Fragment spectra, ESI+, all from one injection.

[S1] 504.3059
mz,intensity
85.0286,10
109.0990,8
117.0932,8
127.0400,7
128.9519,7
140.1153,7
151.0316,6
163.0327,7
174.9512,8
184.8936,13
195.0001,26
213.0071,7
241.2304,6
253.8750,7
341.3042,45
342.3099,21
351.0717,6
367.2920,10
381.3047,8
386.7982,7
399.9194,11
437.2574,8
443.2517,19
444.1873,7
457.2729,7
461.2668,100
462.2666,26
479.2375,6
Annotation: Ion formula C23H48NNaO7P+; adduct and structure open. Retention 6.6 min.

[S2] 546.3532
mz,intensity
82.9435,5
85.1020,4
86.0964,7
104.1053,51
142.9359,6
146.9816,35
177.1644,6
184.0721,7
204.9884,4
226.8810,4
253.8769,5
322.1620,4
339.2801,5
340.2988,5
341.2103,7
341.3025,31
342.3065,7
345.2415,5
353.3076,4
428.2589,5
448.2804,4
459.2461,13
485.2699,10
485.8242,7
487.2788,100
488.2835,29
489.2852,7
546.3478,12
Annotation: Tentatively the lipid LPC 18:0 (C26H54NO7P, [M+Na]+). Confidence 0.65. Retention 6.6 min.
Peaks:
  m/z 546.3478 C26H54NNaO7P+ precursor
  m/z 487.2788 C23H45NaO7P+ (loss of C3H9N)
  m/z 459.2461 C21H41NaO7P+ (loss of C5H13N)
  m/z 340.2988 C24H38N+
  m/z 177.1644 C13H21+
  m/z 146.9816 C2H5NaO4P+
  m/z 86.0964 C5H12N+
  m/z 85.1020 C6H13+

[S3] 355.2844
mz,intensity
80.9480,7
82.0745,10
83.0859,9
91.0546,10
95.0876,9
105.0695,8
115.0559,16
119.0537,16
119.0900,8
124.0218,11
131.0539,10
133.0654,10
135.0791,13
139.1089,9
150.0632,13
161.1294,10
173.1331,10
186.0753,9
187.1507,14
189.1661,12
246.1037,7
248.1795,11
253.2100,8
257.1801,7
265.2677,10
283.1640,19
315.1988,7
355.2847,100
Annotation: Ion formula probably C21H39O4+. A better scan would help confirm this. Much of the strong signal is not assigned to this ion. Retention 6.7 min.

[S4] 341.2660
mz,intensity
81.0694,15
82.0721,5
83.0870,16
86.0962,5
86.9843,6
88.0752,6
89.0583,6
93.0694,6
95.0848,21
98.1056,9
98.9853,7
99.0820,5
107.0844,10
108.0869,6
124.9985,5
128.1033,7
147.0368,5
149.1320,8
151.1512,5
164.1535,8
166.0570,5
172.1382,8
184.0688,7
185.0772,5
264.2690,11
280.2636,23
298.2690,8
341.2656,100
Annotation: Small ions: 95.0848 C7H11+, 93.0694 C7H9+, 88.0752 C4H10NO+, 86.0962 C5H12N+, 81.0694 C6H9+. No confident formula. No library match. Retention 6.7 min.

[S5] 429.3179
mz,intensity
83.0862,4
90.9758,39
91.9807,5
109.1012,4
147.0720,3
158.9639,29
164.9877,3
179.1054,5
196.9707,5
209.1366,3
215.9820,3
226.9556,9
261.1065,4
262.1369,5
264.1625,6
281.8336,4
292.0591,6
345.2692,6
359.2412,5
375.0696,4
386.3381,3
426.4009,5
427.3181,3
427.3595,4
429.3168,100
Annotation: Small ions: 109.1012 C8H13+, 83.0862 C6H11+. No confident formula. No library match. Retention 6.7 min.

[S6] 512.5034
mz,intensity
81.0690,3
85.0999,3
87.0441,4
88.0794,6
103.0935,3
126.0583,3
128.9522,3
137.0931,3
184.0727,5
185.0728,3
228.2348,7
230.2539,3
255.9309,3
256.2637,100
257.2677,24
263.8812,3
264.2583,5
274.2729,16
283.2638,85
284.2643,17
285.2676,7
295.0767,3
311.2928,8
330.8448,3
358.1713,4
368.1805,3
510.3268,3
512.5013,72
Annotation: Ion formula C32H66NO3+; adduct and structure open. A better scan would help confirm this. Confidence 0.94. Retention 6.7 min.
Peaks:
  m/z 512.5013 C32H66NO3+ precursor
  m/z 311.2928 C20H39O2+
  m/z 283.2638 C18H35O2+
  m/z 274.2729 C16H36NO2+
  m/z 256.2637 C16H34NO+

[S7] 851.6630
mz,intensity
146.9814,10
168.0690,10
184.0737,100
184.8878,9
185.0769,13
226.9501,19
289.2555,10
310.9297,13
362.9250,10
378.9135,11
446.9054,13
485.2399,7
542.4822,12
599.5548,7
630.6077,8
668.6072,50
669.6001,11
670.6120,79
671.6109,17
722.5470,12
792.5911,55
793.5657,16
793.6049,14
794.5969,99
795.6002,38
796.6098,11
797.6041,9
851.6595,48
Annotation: Ion formula probably C49H92N2O7P+. Confidence 0.76. Retention 6.8 min.
Peaks:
  m/z 851.6595 C49H92N2O7P+ precursor
  m/z 796.6098 C45H85N2O7P+•
  m/z 792.5911 C46H83NO7P+ (loss of C3H9N)
  m/z 722.5470 C42H77NO6P+
  m/z 670.6120 C44H80NO3+
  m/z 668.6072 C41H83NO3P+
  m/z 485.2399 C23H38N2O7P+
  m/z 184.0737 C5H15NO4P+

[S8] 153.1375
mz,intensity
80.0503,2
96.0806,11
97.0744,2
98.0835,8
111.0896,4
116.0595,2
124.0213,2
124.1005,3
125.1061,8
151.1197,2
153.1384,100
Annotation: Precursor loses C2H4 to 125.1061, C3H6 to 111.0896, C4H8 to 97.0744. Small ions: 96.0806 C6H10N+, 80.0503 C5H6N+. No confident formula. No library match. Retention 6.9 min.

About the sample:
Species: Cutibacterium acnes
Mass spectrometer: maXis
This injection: medium: fecal culture medium with bile salts; method: polar C18 reverse phase, positive ESI, maXis Q-ToF; time: 72 h anaerobic incubation; strain: Propionibacterium acnes HL050PA3; extract: methanol; material: bacterial culture
Dataset: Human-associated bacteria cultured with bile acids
